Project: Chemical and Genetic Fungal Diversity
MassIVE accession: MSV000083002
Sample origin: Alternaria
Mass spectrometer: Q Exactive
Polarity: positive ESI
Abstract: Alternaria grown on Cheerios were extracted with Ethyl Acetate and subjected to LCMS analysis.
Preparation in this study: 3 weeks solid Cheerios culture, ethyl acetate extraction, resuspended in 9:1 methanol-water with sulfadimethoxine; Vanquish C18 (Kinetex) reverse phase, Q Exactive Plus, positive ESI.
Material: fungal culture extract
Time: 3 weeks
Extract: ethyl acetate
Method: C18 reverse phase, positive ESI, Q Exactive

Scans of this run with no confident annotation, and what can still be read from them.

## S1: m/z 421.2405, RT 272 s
**minor** 208.102
**intermediate** 329.193 [C13H25N6O4+ (C3H8O3 lost)] 301.161 [C11H21N6O4+] 253.140 179.143 [C12H19O+]
**dominant** 283.151 207.099 [C8H11N6O+] 177.088 [C7H9N6+]
Interpretation: [M+H]+ of C16H32N6O7, probably COCOCN(COC)c1nc(N(COC)COC)nc(N(COC)COC)n1.
Structure candidates for C16H32N6O7 [M+H]+, most likely first: COCOCN(COC)c1nc(N(COC)COC)nc(N(COC)COC)n1, p=0.75; none of these, p=0.25

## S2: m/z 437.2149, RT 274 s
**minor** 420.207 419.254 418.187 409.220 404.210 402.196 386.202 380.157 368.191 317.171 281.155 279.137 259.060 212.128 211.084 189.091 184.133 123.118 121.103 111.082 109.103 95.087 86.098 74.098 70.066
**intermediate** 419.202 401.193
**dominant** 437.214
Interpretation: Tentative composition C22H30N4NaO4+. A better scan would help confirm this.

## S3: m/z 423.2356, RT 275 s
**intermediate** 405.140 387.215 [C23H31O5+ (2 H2O lost)] 363.215 [C21H31O5+ (C2H4O2 lost)] 309.184 [C21H25O2+] 243.137 [C16H19O2+] 221.115 205.158 [C14H21O+] 201.164 [C15H21+] 159.117 [C12H15+] 147.117 [C11H15+] 141.054 [C7H9O3+] 133.101 [C10H13+] 123.080 [C8H11O+] 121.101 119.085 [C9H11+] 109.101 [C8H13+] 107.085 [C8H11+] 95.085 [C7H11+] 95.049 [C6H7O+] 81.070 [C6H9+]
**dominant** 423.236 [precursor] 405.226 [C23H33O6+ (H2O lost)] 383.182 345.205 [C21H29O4+ (C2H6O3 lost)] 327.195 [C21H27O3+ (C2H8O4 lost)] 187.148 [C14H19+] 145.101 [C11H13+] 123.044 [C7H7O2+]
Interpretation: C23H35O7+; most likely C23H34O7 as [M+H]+. No structure assigned.

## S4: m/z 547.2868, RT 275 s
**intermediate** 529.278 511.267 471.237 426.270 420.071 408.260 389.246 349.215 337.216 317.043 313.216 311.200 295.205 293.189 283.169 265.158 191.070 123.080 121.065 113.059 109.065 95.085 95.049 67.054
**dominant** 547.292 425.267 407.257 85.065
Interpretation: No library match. Tentative formulas, best first: C28H44NaO9+ (score 0.78, explains 88%). The first would be C28H44O9 as [M+Na]+. Assuming C28H44NaO9+: peaks explained: 529.278 C28H42NaO8+, 425.267 C27H37O4+, 407.257 C27H35O3+, 389.246 C27H33O2+, 313.216 C21H29O2+, 311.200 C21H27O2+, 295.205 C21H27O+, 293.189 C21H25O+, 283.169 C19H23O2+, 265.158 C19H21O+, 191.070 C11H11O3+, 123.080 C8H11O+, 121.065 C8H9O+, 113.059 C6H9O2+, 109.065 C7H9O+, 95.085 C7H11+, 95.049 C6H7O+, 85.065 C5H9O+, 67.054 C5H7+. Neutral losses: 2 H2O to 511.267.

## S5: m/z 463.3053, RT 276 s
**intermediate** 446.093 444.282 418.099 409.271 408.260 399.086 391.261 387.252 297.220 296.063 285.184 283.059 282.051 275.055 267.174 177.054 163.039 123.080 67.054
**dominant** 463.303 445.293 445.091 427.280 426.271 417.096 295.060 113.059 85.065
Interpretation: Composition C27H43O6+; not identified further. A better scan would help confirm this. Much of the strong signal is not assigned to this ion.

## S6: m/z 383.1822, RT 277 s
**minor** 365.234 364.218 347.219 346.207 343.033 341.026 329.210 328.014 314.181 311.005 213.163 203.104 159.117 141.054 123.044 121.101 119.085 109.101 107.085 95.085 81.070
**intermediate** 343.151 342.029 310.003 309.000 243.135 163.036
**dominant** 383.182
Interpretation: C21H28NaO5+; most likely C21H28O5 as [M+Na]+. No structure assigned.

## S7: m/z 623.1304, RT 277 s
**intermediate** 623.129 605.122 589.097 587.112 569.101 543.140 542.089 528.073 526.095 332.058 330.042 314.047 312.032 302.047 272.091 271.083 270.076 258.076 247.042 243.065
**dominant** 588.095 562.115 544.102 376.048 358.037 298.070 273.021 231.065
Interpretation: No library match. No formula scored well. Neutral losses: H2O to 605.122, H2O + NH3 to 588.095.

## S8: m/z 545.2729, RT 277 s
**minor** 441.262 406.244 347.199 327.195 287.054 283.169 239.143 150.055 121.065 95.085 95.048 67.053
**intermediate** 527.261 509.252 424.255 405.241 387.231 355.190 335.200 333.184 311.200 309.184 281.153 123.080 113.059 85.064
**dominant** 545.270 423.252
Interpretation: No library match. No formula scored well. Neutral losses: 2 H2O to 509.252. Fragments with one fitting formula: 123.080 C8H11O+, 121.065 C8H9O+, 113.059 C6H9O2+, 95.085 C7H11+.

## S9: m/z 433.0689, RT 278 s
**minor** 416.172 401.192 353.171 315.051 286.053 [C15H12NO3S+] 188.055 [C7H10NO5+]
**intermediate** 416.061 414.228 397.161 392.073 387.064 [C18H15N2O6S+ (CH2O2 lost)] 377.051 370.056 359.040 330.042 [C16H12NO5S+] 312.032 [C16H10NO4S+] 284.037 [C15H10NO3S+] 256.042 [C14H10NO2S+]
**dominant** 433.069 [precursor] 415.171 415.058 [C19H15N2O7S+ (H2O lost)] 376.048 [C17H14NO7S+ (C2H3NO lost)] 369.053 [C18H13N2O5S+ (CH2O2 + H2O lost)] 358.037 [C17H12NO6S+ (C2H5NO2 lost)] 314.047 [C16H12NO4S+]
Interpretation: C19H17N2O8S+; most likely C19H16N2O8S as [M+H]+. No structure assigned. A better scan would help confirm this.

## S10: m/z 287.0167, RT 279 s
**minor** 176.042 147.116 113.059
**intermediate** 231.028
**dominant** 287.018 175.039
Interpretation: Tentative composition C14H7O7+.

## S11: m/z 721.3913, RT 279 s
**intermediate** 403.238 403.206 387.213 362.204 344.193 343.150 325.179 [C21H25O3+] 319.044 [C15H11O8+] 315.195 [C20H27O3+] 307.169 [C21H23O2+] 297.184 [C20H25O2+] 287.018 279.174 [C20H23O+] 248.170 221.153 [C14H21O2+] 203.143 [C14H19O+] 203.105 175.148 [C13H19+] 147.116 [C11H15+] 141.054 [C7H9O3+] 123.044 [C7H7O2+] 95.084 95.048
**dominant** 402.233 401.229 361.200 [C21H29O5+] 343.189 [C21H27O4+] 247.166
Interpretation: Composition C42H57O10+; not identified further. A better scan would help confirm this.

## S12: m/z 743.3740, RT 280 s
**intermediate** 384.185 243.135 [C14H20NaO2+] 163.036 [C7H8NaO3+]
**dominant** 383.182 [C21H28NaO5+]
Interpretation: Tentative composition C42H56NaO10+.

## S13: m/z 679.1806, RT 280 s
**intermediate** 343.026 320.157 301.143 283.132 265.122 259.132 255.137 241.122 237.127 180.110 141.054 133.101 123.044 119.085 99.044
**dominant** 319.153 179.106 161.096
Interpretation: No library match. Tentative formulas, best first: C26H35N2O19+ (score 0.31, explains 100%). Fragments with one fitting formula: 141.054 C7H9O3+, 133.101 C10H13+, 123.044 C7H7O2+, 119.085 C9H11+, 99.044 C5H7O2+.

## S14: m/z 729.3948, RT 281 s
**minor** 370.206
**intermediate** 384.185 243.135 [C14H20NaO2+] 229.156 [C14H22NaO+] 163.036 [C7H8NaO3+]
**dominant** 383.182 [C21H28NaO5+] 369.203 [C21H30NaO4+]
Interpretation: Tentative composition C42H58NaO9+. This ion alone may not settle the call.

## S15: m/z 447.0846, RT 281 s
**minor** 282.077
**intermediate** 429.073 [C20H17N2O7S+ (H2O lost)] 428.061 396.092 395.086 [C20H15N2O7+ (H4OS lost)] 384.090 354.042 [C18H12NO5S+ (C2H7NO3 lost)] 345.061 338.084 329.066 327.050 303.031 [C15H11O5S+] 301.071 299.059 295.082 285.020 [C15H9O4S+] 270.057 [C15H12NO2S+] 259.042 [C14H11O3S+] 231.047 [C13H11O2S+]
**dominant** 447.084 [precursor] 383.087 [C19H15N2O7+ (CH4OS lost)] 344.058 [C17H14NO5S+] 337.081 [C18H13N2O5+] 328.063 [C17H14NO4S+] 326.046 300.068 [C16H14NO3S+] 298.052 [C16H12NO3S+] 294.075 [C17H12NO4+]
Interpretation: C20H19N2O8S+; most likely C20H18N2O8S as [M+H]+. No structure assigned.

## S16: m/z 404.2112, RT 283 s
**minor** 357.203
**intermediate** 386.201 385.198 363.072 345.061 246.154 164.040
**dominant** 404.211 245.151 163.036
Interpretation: C21H32NaO6+; most likely C21H32O6 as [M+Na]+. No structure assigned. The selected precursor is its M+1 isotope peak.

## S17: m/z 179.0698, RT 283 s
**minor** 162.053 161.132 160.075 152.107 151.075 [C9H11O2+ (CO lost)] 150.091 138.055 137.059 [C8H9O2+ (C2H2O lost)] 133.101 133.065 [C9H9O+ (CH2O2 lost)] 123.080 [C8H11O+ (C2O2 lost)] 121.064 [C8H9O+ (C2H2O2 lost)] 119.085 119.049 [C8H7O+ (C2H4O2 lost)] 116.002 109.065 [C7H9O+ (C3H2O2 lost)] 105.070 [C8H9+ (C2H2O3 lost)] 97.991 95.085 [C7H11+ (C3O3 lost)] 95.049 [C6H7O+ (C4H4O2 lost)] 93.070 [C7H9+ (C3H2O3 lost)] 91.054 [C7H7+ (C3H4O3 lost)] 80.049 58.065 56.965
**intermediate** 161.059 [C10H9O2+ (H2O lost)] 120.044
**dominant** 179.070 [precursor]
Interpretation: C10H11O3+; most likely C10H10O3 as [M+H]+. No structure assigned.

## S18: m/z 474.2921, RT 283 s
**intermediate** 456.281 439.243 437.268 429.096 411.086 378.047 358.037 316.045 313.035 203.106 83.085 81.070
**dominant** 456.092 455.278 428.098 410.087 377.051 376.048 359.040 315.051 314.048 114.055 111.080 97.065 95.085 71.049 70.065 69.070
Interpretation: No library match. No formula scored well. Neutral losses: H2O to 456.281. Fragments with one fitting formula: 114.055 C5H8NO2+, 111.080 C7H11O+, 97.065 C6H9O+, 95.085 C7H11+, 83.085 C6H11+, 81.070 C6H9+, 71.049 C4H7O+, 70.065 C4H8N+, 69.070 C5H9+. Commonly read as 70.065 (proline immonium), though other structures fit.

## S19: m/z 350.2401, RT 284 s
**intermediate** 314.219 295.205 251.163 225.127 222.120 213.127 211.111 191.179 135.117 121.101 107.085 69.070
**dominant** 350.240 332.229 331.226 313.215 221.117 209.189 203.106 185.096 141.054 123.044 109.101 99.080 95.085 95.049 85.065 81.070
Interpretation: Composition C21H33O4+; not identified further. The selected precursor is its M+1 isotope peak.
